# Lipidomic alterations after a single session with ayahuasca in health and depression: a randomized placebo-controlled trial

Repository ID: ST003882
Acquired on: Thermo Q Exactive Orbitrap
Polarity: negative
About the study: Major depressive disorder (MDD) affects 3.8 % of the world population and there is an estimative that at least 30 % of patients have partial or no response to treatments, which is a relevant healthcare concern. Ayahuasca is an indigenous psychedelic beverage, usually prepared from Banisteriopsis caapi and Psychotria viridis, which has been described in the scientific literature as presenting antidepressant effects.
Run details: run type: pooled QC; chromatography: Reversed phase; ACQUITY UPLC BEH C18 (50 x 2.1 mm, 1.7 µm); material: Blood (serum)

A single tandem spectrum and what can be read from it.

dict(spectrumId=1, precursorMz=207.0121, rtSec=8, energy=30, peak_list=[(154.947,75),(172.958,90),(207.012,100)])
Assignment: Likely formula C10H8O3S ([M-H]-, ion C10H7O3S-). Much of the strong signal is not assigned to this ion.
